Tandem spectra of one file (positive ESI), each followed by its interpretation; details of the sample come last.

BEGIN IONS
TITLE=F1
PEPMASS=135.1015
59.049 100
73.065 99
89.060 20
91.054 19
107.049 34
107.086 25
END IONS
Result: [M+H]+ of C6H14O3; a weak lead is 2-(2-Ethoxyethoxy)ethanol, CCOCCOCCO or something close to it. Class: Organooxygen compounds. Observed at 465 s. Energy setting: 40.
Peaks: 59.049 C3H7O+ (loss of C3H8O2); 73.065 C4H9O+ (loss of C2H6O2); 89.060 C4H9O2+ (loss of C2H6O)
Ranked candidates for C6H14O3 [M+H]+: 2-(2-Ethoxyethoxy)ethanol, CCOCCOCCO (43%); something else (57%)

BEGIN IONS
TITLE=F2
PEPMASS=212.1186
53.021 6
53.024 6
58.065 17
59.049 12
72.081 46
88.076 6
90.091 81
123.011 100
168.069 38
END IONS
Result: Fragments with one fitting formula: 72.081 C4H10N+, 58.065 C3H8N+. The spectrum may be mixed. Observed at 471 s. Energy setting: 40.

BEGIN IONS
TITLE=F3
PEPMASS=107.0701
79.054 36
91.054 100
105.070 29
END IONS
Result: Likely formula C4H10O3 ([M+H]+, ion C4H11O3+). Observed at 467 s. Energy setting: 40.

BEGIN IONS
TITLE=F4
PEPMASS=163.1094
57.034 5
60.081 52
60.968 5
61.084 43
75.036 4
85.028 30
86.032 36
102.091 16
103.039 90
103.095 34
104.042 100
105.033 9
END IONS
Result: Fragments with one fitting formula: 103.039 C4H7O3+, 102.091 C5H12NO+, 60.081 C3H10N+. The spectrum may be mixed. Observed at 467 s. Energy setting: 40.

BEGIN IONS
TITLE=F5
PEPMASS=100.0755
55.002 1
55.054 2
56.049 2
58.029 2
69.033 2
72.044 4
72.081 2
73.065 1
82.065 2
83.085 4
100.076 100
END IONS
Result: Likely formula C5H9NO ([M+H]+, ion C5H10NO+). Observed at 470 s. Energy setting: 40.
Peaks: 55.054 C4H7+ (loss of CH3NO); 56.049 C3H6N+ (loss of C2H4O); 58.029 C2H4NO+ (loss of C3H6); 69.033 C4H5O+ (loss of CH5N); 72.044 C3H6NO+ (loss of C2H4); 72.081 C4H10N+ (loss of CO); 73.065 C4H9O+ (loss of HCN); 82.065 C5H8N+ (loss of H2O); 100.076 precursor
Ranked candidates for C5H9NO [M+H]+: Butyl isocyanate, CCCCN=C=O (8%); 4-ethylazetidin-2-one, CCC1CC(=O)N1 (7%); something else (85%)

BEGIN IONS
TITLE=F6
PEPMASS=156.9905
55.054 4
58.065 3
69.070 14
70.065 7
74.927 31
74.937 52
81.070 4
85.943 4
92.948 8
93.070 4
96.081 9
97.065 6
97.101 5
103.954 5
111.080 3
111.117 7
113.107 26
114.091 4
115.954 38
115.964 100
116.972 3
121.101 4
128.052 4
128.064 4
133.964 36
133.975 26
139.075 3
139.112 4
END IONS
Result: Likely inorganic or metal-containing ion. The spectrum may be mixed. Observed at 470 s. Energy setting: 40.

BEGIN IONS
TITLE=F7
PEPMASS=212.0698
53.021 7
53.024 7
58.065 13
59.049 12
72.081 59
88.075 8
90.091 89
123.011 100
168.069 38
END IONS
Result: Fragments with one fitting formula: 90.091 C4H12NO+, 88.075 C4H10NO+, 72.081 C4H10N+, 59.049 C3H7O+, 58.065 C3H8N+. The spectrum may be mixed. Observed at 467 s. Energy setting: 40.

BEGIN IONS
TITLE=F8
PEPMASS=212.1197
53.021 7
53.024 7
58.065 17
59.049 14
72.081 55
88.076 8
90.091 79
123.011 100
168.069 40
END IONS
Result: Fragments with one fitting formula: 72.081 C4H10N+, 58.065 C3H8N+. The spectrum may be mixed. Observed at 466 s. Energy setting: 40.

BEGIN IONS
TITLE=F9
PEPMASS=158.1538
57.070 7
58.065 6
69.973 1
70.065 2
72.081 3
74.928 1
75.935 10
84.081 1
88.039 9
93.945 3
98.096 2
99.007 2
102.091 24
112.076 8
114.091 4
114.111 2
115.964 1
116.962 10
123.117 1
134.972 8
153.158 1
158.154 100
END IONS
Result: Ion formula probably C9H20NO+. Observed at 470 s. Energy setting: 40.

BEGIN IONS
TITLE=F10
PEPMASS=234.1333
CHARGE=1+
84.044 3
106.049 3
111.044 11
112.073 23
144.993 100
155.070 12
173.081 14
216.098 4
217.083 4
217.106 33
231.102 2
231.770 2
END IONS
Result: Ion formula C10H20NO5+; adduct and structure open. The spectrum may be mixed. Observed at 466 s. Energy setting: 40.

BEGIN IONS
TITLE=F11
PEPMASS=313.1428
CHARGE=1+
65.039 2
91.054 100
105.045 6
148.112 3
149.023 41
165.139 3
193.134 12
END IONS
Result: [M+H]+ of C19H20O4; probably Benzyl butyl phthalate, CCCCOC(=O)c1ccccc1C(=O)OCc1ccccc1 or a near isomer. Class: Benzene and substituted derivatives. Observed at 467 s. Energy setting: 40.
Peaks: 91.054 C7H7+; 149.023 C8H5O3+ (loss of C11H16O)
Ranked candidates for C19H20O4 [M+H]+: Benzyl butyl phthalate, CCCCOC(=O)c1ccccc1C(=O)OCc1ccccc1 (85%); something else (15%)

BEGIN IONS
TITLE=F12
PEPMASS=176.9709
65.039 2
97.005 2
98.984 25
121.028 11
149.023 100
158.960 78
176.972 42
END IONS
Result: Ion formula probably CH7O6P2+. This spectrum alone may not be enough to confirm it. Observed at 470 s. Energy setting: 40.

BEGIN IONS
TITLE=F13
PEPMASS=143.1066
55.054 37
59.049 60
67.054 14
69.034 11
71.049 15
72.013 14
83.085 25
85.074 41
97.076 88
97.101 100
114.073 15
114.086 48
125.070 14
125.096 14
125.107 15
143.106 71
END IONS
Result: Likely formula C8H14O2 ([M+H]+, ion C8H15O2+). Observed at 469 s. Energy setting: 40.
Peaks: 55.054 C4H7+ (loss of C4H8O2); 59.049 C3H7O+ (loss of C5H8O); 67.054 C5H7+ (loss of C3H8O2); 69.034 C4H5O+ (loss of C4H10O); 71.049 C4H7O+ (loss of C4H8O); 83.085 C6H11+ (loss of C2H4O2); 97.101 C7H13+ (loss of CH2O2); 125.096 C8H13O+ (loss of H2O); 143.106 precursor
Ranked candidates for C8H14O2 [M+H]+: Cyclohexylacetic acid, O=C(O)CC1CCCCC1 (11%); Cycloheptanecarboxylic acid, O=C(O)C1CCCCCC1 (5%); something else (84%)

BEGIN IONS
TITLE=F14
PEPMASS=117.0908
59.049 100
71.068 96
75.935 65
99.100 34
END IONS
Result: Ion formula C6H13O2+; adduct and structure open. Observed at 468 s. Energy setting: 40.

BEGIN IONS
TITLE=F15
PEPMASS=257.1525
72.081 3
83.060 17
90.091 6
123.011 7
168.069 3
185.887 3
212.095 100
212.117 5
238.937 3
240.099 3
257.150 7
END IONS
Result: Neutral losses: C2H7N to 212.095. Fragments with one fitting formula: 90.091 C4H12NO+, 83.060 C4H7N2+. Observed at 468 s. Energy setting: 40.

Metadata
Mass spectrometer: Thermo Q Exactive HF-X Orbitrap
Study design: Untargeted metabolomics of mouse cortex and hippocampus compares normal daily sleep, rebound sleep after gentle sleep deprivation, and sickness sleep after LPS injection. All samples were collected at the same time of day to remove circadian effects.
Sample: method: data-dependent MS/MS, positive mode; run type: pooled QC; chromatography: HILIC; SeQuant ZIC- pHILIC (150 x 2.1mm,5um); material: Brain
Data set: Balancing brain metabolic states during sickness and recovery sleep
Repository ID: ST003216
